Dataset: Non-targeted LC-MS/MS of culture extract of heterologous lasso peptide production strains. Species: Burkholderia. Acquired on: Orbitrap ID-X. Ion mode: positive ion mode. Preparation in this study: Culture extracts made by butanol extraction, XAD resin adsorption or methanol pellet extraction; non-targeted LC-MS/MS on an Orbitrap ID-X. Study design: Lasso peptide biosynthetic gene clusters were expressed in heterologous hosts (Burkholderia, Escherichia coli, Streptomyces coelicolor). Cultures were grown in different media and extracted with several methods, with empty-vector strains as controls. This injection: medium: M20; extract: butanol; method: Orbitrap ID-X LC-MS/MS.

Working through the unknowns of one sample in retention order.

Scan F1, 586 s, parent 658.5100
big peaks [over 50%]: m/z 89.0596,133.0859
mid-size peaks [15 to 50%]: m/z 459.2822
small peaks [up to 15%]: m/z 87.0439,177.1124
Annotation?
Ion C33H72NO11+, likely [M+NH4]+ of C33H68O11; structure open. Class: Organooxygen compounds. Confidence 0.78.
Peak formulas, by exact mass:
- m/z 177.1124 C8H17O4+
- m/z 133.0859 C6H13O3+
- m/z 89.0596 C4H9O2+
- m/z 87.0439 C4H7O2+
Candidates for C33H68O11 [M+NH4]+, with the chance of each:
- C13-Alcohol-10-ethoxylate, CCCCCCCCCCCCCOCCOCCOCCOCCOCCOCCOCCOCCOCCOCCO 0.23
- CCCCCCCCCCCC(C)OCCOCCOCCOCCOCCOCCOCCOCCOCCOCCO 0.20
- CC(C)CCCCCCCCCCOCCOCCOCCOCCOCCOCCOCCOCCOCCOCCO 0.05
- something else 0.52

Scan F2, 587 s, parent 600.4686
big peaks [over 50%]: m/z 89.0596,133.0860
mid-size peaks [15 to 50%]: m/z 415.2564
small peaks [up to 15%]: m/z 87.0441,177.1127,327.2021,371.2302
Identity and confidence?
Likely Polidocanol, CCCCCCCCCCCCOCCOCCOCCOCCOCCOCCOCCOCCOCCO or a close isomer (C30H62O10, [M+NH4]+). Class: Organooxygen compounds. Confidence 0.86.
Peak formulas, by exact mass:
- m/z 327.2021 C14H31O8+
- m/z 177.1127 C8H17O4+
- m/z 133.0860 C6H13O3+
- m/z 89.0596 C4H9O2+
- m/z 87.0441 C4H7O2+
Candidates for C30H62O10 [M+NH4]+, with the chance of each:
- Polidocanol, CCCCCCCCCCCCOCCOCCOCCOCCOCCOCCOCCOCCOCCO 0.86
- something else 0.14

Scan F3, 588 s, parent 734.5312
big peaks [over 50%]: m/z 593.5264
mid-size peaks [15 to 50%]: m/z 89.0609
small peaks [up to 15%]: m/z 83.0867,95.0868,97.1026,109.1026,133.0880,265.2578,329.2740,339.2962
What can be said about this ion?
Tentative composition C35H76NO14+. This scan alone may not settle the call.

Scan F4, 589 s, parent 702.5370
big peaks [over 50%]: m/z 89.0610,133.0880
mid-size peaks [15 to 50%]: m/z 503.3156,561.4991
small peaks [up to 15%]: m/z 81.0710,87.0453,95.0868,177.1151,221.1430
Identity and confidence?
Tentative composition C35H76NO12+.

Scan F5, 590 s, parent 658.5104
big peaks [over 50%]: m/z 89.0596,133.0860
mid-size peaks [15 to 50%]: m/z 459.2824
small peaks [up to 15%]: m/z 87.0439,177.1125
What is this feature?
Ion C33H72NO11+, likely [M+NH4]+ of C33H68O11; structure open. Class: Organooxygen compounds. Confidence 0.78.
Peak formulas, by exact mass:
- m/z 177.1125 C8H17O4+
- m/z 133.0860 C6H13O3+
- m/z 89.0596 C4H9O2+
- m/z 87.0439 C4H7O2+
Candidates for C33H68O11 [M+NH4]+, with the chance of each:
- C13-Alcohol-10-ethoxylate, CCCCCCCCCCCCCOCCOCCOCCOCCOCCOCCOCCOCCOCCOCCO 0.23
- CCCCCCCCCCCC(C)OCCOCCOCCOCCOCCOCCOCCOCCOCCOCCO 0.20
- CC(C)CCCCCCCCCCOCCOCCOCCOCCOCCOCCOCCOCCOCCOCCO 0.05
- something else 0.52

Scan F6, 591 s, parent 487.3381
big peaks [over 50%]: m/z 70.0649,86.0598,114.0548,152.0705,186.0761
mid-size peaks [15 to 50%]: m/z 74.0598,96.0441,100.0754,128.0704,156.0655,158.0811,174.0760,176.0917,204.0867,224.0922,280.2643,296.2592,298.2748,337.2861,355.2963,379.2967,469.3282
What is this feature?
Tentative composition C25H47N2O7+. Confidence 0.77.
Peak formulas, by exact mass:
- m/z 469.3282 C25H45N2O6+ loss of H2O
- m/z 379.2967 C22H39N2O3+
- m/z 355.2963 C20H39N2O3+
- m/z 337.2861 C20H37N2O2+
- m/z 298.2748 C18H36NO2+
- m/z 296.2592 C18H34NO2+
- m/z 280.2643 C18H34NO+
- m/z 224.0922 C11H14NO4+
- m/z 204.0867 C8H14NO5+
- m/z 186.0761 C8H12NO4+
- m/z 176.0917 C7H14NO4+
- m/z 174.0760 C7H12NO4+
- m/z 158.0811 C7H12NO3+
- m/z 156.0655 C7H10NO3+
- m/z 152.0705 C8H10NO2+
- m/z 128.0704 C6H10NO2+
- m/z 114.0548 C5H8NO2+
- m/z 100.0754 C5H10NO+
- m/z 96.0441 C5H6NO+
- m/z 86.0598 C4H8NO+
- m/z 74.0598 C3H8NO+
- m/z 70.0649 C4H8N+

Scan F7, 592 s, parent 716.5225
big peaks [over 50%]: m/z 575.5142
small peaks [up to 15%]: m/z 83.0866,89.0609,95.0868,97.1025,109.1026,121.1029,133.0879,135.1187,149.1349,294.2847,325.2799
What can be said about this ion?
Tentative composition C39H75NO8P+. Class: Glycerophospholipids. Confidence 0.79.
Peak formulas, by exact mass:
- m/z 575.5142 C34H72O4P+

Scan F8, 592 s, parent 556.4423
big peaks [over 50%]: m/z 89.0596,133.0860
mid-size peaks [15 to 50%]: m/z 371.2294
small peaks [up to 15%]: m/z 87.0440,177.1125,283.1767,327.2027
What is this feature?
Likely Octaethylene glycol monododecyl ether, CCCCCCCCCCCCOCCOCCOCCOCCOCCOCCOCCOCCO or a close isomer (C28H58O9, [M+NH4]+). Class: Organooxygen compounds. Confidence 0.71.
Peak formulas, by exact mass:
- m/z 327.2027 C14H31O8+
- m/z 177.1125 C8H17O4+
- m/z 133.0860 C6H13O3+
- m/z 89.0596 C4H9O2+
- m/z 87.0440 C4H7O2+
Candidates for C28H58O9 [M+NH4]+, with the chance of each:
- Octaethylene glycol monododecyl ether, CCCCCCCCCCCCOCCOCCOCCOCCOCCOCCOCCOCCO 0.71
- something else 0.29

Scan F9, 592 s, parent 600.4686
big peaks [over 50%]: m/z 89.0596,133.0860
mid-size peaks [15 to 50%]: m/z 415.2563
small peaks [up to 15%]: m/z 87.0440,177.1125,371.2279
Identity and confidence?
Likely Polidocanol, CCCCCCCCCCCCOCCOCCOCCOCCOCCOCCOCCOCCOCCO or a close isomer (C30H62O10, [M+NH4]+). Class: Organooxygen compounds. Confidence 0.86.
Peak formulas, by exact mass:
- m/z 371.2279 C16H35O9+
- m/z 177.1125 C8H17O4+
- m/z 133.0860 C6H13O3+
- m/z 89.0596 C4H9O2+
- m/z 87.0440 C4H7O2+
Candidates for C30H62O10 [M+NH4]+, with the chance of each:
- Polidocanol, CCCCCCCCCCCCOCCOCCOCCOCCOCCOCCOCCOCCOCCO 0.86
- something else 0.14

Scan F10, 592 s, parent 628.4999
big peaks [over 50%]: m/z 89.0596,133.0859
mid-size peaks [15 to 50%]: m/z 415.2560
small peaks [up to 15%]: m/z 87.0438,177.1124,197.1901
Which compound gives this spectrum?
Tentatively CCCCCCCCCCCCCCOCCOCCOCCOCCOCCOCCOCCOCCOCCO or a related isomer (C32H66O10, [M+NH4]+). Class: Organooxygen compounds. Confidence 0.65.
Peak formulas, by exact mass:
- m/z 197.1901 C13H25O+
- m/z 177.1124 C8H17O4+
- m/z 133.0859 C6H13O3+
- m/z 89.0596 C4H9O2+
- m/z 87.0438 C4H7O2+
Candidates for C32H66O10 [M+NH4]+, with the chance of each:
- CCCCCCCCCCCCCCOCCOCCOCCOCCOCCOCCOCCOCCOCCO 0.65
- something else 0.35

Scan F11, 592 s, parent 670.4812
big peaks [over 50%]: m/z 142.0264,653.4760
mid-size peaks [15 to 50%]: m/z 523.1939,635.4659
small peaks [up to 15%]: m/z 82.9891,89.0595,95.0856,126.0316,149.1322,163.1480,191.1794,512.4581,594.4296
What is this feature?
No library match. Candidate ion formulas, none certain: C37H69NO7P+, score 0.77. Top candidate: [M+H]+ of C37H68NO7P. Assuming C37H69NO7P+: main product ions: 594.4296 C34H61NO5P+, 191.1794 C14H23+, 163.1480 C12H19+, 149.1322 C11H17+, 142.0264 C2H9NO4P+, 126.0316 C2H9NO3P+, 95.0856 C7H11+, 82.9891 H4O3P+.

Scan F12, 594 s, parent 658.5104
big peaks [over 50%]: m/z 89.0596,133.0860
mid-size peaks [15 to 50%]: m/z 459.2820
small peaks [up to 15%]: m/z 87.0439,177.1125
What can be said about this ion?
Ion C33H72NO11+, likely [M+NH4]+ of C33H68O11; structure open. Class: Organooxygen compounds. Confidence 0.78.
Peak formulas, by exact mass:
- m/z 459.2820 C20H43O11+
- m/z 177.1125 C8H17O4+
- m/z 133.0860 C6H13O3+
- m/z 89.0596 C4H9O2+
- m/z 87.0439 C4H7O2+
Candidates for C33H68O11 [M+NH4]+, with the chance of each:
- C13-Alcohol-10-ethoxylate, CCCCCCCCCCCCCOCCOCCOCCOCCOCCOCCOCCOCCOCCOCCO 0.23
- CCCCCCCCCCCC(C)OCCOCCOCCOCCOCCOCCOCCOCCOCCOCCO 0.20
- CC(C)CCCCCCCCCCOCCOCCOCCOCCOCCOCCOCCOCCOCCOCCO 0.05
- something else 0.52

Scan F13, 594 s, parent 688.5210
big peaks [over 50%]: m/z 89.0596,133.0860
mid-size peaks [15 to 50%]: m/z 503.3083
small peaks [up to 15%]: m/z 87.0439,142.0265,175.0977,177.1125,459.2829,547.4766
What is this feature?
Ion C34H74NO12+, likely [M+NH4]+ of C34H70O12; structure open. Class: Organooxygen compounds. Confidence 0.89.
Peak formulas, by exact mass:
- m/z 503.3083 C22H47O12+
- m/z 177.1125 C8H17O4+
- m/z 133.0860 C6H13O3+
- m/z 89.0596 C4H9O2+
- m/z 87.0439 C4H7O2+
Candidates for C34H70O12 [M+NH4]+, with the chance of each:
- CCCCCCCCCCCCOCCOCCOCCOCCOCCOCCOCCOCCOCCOCCOCCO 0.36
- CCCCCCCCCCC(C)OCCOCCOCCOCCOCCOCCOCCOCCOCCOCCOCCO (in silico) 0.04
- something else 0.60

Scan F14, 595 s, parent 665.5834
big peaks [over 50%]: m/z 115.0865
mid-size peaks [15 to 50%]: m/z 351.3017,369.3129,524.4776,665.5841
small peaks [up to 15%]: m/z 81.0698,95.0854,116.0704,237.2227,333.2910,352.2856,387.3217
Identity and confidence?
Tentatively CCCCCCCCCC=CCCCCCCCC(=O)OC(CCCCCCCC)CCCCCCC(=O)NC(CCCN)C(=O)O or a related isomer (C40H76N2O5, [M+H]+). Class: Carboxylic acids and derivatives. Confidence 0.51.
Peak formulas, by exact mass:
- m/z 665.5841 C40H77N2O5+ precursor
- m/z 387.3217 C21H43N2O4+
- m/z 369.3129 C21H41N2O3+
- m/z 352.2856 C21H38NO3+
- m/z 351.3017 C21H39N2O2+
- m/z 333.2910 C21H37N2O+
- m/z 116.0704 C5H10NO2+
- m/z 115.0865 C5H11N2O+
- m/z 95.0854 C7H11+
- m/z 81.0698 C6H9+
Candidates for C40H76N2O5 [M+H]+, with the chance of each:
- CCCCCCCCCCCCCC(CC(=O)NC(CCCN)C(=O)O)OC(=O)CCCCCCCCCC1CC1CCCCCC 0.28
- CCCCCCCCCC=CCCCCCCCC(=O)OC(CCCCCCCC)CCCCCCC(=O)NC(CCCN)C(=O)O 0.15
- something else 0.57

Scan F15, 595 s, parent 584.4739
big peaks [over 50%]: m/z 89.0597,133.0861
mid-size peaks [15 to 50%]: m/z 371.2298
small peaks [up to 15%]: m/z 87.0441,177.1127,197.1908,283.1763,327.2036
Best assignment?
Tentatively CCCCCCCCCCCCCCOCCOCCOCCOCCOCCOCCOCCOCCO or a related isomer (C30H62O9, [M+NH4]+). Class: Organooxygen compounds. Confidence 0.59.
Peak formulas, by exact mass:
- m/z 283.1763 C12H27O7+
- m/z 197.1908 C13H25O+
- m/z 177.1127 C8H17O4+
- m/z 133.0861 C6H13O3+
- m/z 89.0597 C4H9O2+
- m/z 87.0441 C4H7O2+
Candidates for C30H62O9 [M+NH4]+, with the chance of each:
- CCCCCCCCCCCCCCOCCOCCOCCOCCOCCOCCOCCOCCO 0.59
- something else 0.41

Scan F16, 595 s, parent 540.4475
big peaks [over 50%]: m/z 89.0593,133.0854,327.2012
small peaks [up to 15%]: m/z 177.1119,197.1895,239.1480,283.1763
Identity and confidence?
Tentatively CCCCCCCCCCCCCCOCCOCCOCCOCCOCCOCCOCCO or a related isomer (C28H58O8, [M+NH4]+). Class: Organooxygen compounds. Confidence 0.60.
Peak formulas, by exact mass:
- m/z 327.2012 C14H31O8+
- m/z 283.1763 C12H27O7+
- m/z 239.1480 C10H23O6+
- m/z 197.1895 C13H25O+
Candidates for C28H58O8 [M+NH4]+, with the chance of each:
- CCCCCCCCCCCCCCOCCOCCOCCOCCOCCOCCOCCO 0.60
- something else 0.40

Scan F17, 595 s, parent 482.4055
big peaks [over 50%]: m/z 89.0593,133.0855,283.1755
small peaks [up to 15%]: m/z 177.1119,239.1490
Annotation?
Ion C25H56NO7+, likely [M+NH4]+ of C25H52O7; structure open. Class: Organooxygen compounds. Confidence 0.88.
Peak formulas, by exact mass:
- m/z 283.1755 C12H27O7+
- m/z 239.1490 C10H23O6+
Candidates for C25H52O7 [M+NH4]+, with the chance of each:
- CCCCCCCCCCCCCOCCOCCOCCOCCOCCOCCO 0.27
- CCCCCCCCCCCC(C)OCCOCCOCCOCCOCCOCCO (in silico) 0.08
- something else 0.65

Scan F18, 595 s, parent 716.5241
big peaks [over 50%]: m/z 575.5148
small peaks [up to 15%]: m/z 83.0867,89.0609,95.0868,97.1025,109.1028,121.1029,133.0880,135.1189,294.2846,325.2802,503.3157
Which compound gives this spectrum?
Tentative composition C39H75NO8P+. Class: Glycerophospholipids. Confidence 0.79.
Peak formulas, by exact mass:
- m/z 575.5148 C34H72O4P+

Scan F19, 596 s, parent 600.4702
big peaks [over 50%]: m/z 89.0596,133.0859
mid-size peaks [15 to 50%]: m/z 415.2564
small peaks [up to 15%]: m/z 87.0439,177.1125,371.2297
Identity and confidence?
Likely Polidocanol, CCCCCCCCCCCCOCCOCCOCCOCCOCCOCCOCCOCCOCCO or a close isomer (C30H62O10, [M+NH4]+). Class: Organooxygen compounds. Confidence 0.86.
Peak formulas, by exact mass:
- m/z 177.1125 C8H17O4+
- m/z 133.0859 C6H13O3+
- m/z 89.0596 C4H9O2+
- m/z 87.0439 C4H7O2+
Candidates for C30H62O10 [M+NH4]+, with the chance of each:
- Polidocanol, CCCCCCCCCCCCOCCOCCOCCOCCOCCOCCOCCOCCOCCO 0.86
- something else 0.14

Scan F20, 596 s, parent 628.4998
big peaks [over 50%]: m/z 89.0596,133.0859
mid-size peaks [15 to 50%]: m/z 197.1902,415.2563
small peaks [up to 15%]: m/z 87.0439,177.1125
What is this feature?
Tentatively CCCCCCCCCCCCCCOCCOCCOCCOCCOCCOCCOCCOCCOCCO or a related isomer (C32H66O10, [M+NH4]+). Class: Organooxygen compounds. Confidence 0.65.
Peak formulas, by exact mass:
- m/z 197.1902 C13H25O+
- m/z 177.1125 C8H17O4+
- m/z 133.0859 C6H13O3+
- m/z 89.0596 C4H9O2+
- m/z 87.0439 C4H7O2+
Candidates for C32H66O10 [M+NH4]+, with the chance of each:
- CCCCCCCCCCCCCCOCCOCCOCCOCCOCCOCCOCCOCCOCCO 0.65
- something else 0.35

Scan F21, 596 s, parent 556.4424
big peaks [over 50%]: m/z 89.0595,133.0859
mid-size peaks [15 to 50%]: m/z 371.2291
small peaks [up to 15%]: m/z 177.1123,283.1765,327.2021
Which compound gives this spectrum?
Likely Octaethylene glycol monododecyl ether, CCCCCCCCCCCCOCCOCCOCCOCCOCCOCCOCCOCCO or a close isomer (C28H58O9, [M+NH4]+). Class: Organooxygen compounds. Confidence 0.71.
Peak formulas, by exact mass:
- m/z 371.2291 C16H35O9+
- m/z 327.2021 C14H31O8+
- m/z 177.1123 C8H17O4+
- m/z 133.0859 C6H13O3+
- m/z 89.0595 C4H9O2+
Candidates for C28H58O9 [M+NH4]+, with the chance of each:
- Octaethylene glycol monododecyl ether, CCCCCCCCCCCCOCCOCCOCCOCCOCCOCCOCCOCCO 0.71
- something else 0.29

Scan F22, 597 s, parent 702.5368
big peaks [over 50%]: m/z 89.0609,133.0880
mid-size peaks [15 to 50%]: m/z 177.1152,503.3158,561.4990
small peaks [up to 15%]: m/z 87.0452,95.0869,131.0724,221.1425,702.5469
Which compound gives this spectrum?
Tentative composition C35H76NO12+.
